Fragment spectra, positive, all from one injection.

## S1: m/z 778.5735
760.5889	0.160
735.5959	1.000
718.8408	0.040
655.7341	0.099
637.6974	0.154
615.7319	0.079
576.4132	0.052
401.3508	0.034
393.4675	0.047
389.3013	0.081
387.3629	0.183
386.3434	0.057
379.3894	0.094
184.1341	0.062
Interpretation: Ion formula probably C45H81NO7P+. A better scan would help confirm this. RT 59.2 min.

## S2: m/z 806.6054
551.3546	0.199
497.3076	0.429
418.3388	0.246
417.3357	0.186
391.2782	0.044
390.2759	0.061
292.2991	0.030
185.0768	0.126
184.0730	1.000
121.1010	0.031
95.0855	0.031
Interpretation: Ion formula probably C47H85NO7P+. A better scan would help confirm this. RT 59.2 min.

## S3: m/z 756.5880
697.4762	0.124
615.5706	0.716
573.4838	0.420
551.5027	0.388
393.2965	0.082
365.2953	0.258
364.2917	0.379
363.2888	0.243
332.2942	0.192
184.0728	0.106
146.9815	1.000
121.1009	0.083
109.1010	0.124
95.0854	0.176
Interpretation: Neutral losses: C2H8NO4P to 615.5706. Ion formula C43H83NO7P+; adduct and structure open. RT 59.2 min.

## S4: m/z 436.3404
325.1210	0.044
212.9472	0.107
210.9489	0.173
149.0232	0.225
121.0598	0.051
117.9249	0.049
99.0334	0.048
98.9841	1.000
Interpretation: Ion formula probably C26H46NO4+. Much of the strong signal is not assigned to this ion. RT 59.3 min.

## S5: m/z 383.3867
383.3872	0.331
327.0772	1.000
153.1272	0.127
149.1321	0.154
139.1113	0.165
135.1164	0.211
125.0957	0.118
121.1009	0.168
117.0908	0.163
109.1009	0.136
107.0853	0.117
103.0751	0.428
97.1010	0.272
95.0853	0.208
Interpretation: C25H51O2+; most likely C25H50O2 as [M+H]+. No structure assigned. Class: Fatty Acyls. RT 59.3 min.
Possible structures for C25H50O2 [M+H]+ (probability): Methyl tetracosanoate, CCCCCCCCCCCCCCCCCCCCCCCC(=O)OC 0.38; none of these 0.62

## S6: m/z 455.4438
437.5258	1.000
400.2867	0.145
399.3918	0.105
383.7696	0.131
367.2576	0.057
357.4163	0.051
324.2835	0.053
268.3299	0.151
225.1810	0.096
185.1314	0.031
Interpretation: Ion formula probably C29H59O3+. A better scan would help confirm this. RT 59.4 min.

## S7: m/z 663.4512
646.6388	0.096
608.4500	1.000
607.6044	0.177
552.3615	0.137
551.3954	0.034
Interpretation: Ion formula C42H64O4P+; adduct and structure open. A better scan would help confirm this. Much of the strong signal is not assigned to this ion. RT 59.5 min.

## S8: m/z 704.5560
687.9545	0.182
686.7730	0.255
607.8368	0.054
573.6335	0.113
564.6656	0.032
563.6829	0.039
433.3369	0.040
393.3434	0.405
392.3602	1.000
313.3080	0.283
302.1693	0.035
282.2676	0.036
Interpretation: Ion formula C39H79NO7P+; adduct and structure open. A better scan would help confirm this. RT 59.5 min.

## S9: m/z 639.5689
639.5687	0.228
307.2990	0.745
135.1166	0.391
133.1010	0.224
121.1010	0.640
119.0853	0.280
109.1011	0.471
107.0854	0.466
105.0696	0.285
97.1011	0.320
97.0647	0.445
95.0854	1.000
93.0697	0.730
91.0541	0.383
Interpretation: Ion formula probably C43H75O3+. RT 59.5 min.

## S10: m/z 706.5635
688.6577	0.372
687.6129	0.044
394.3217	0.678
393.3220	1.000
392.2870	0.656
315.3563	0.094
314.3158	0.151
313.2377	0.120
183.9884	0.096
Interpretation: Ion formula probably C39H79NO7P+. The selected precursor is its M+2 isotope peak. RT 59.6 min.

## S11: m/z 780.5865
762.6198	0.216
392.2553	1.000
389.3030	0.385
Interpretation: Ion formula C45H83NO7P+; adduct and structure open. A better scan would help confirm this. RT 59.6 min.

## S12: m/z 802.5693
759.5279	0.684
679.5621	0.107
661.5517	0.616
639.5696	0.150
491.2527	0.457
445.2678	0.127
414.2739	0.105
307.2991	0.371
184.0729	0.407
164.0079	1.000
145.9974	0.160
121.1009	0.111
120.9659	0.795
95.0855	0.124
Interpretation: Neutral losses: C2H8NO4P to 661.5517. Ion formula probably C45H82NNaO7P+. RT 59.6 min.

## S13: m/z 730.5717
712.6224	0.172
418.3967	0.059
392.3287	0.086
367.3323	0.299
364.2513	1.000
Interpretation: Ion formula probably C41H81NO7P+. Class: Glycerophospholipids. A better scan would help confirm this. RT 59.6 min.

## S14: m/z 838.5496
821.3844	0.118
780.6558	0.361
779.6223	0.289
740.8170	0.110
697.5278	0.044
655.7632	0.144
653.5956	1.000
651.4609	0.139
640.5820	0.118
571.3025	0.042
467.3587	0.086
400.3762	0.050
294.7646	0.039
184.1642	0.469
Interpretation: Ion formula probably C46H79NO10P+. The selected precursor is its M+2 isotope peak. RT 59.7 min.

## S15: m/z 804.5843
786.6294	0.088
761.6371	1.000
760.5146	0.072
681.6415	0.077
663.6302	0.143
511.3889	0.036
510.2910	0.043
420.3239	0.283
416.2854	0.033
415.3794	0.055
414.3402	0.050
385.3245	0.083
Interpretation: Ion formula C47H83NO7P+; adduct and structure open. A better scan would help confirm this. Much of the strong signal is not assigned to this ion. RT 59.7 min.

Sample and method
Organism or sample type: Mus musculus
MS platform: LTQ Orbitrap Velos
Time: 2 days
Extract: MPLEx chloroform/methanol, lipid phase
Strain: C57BL/6J
Treatment: wild-type West Nile virus
Material: brain cortex
Method: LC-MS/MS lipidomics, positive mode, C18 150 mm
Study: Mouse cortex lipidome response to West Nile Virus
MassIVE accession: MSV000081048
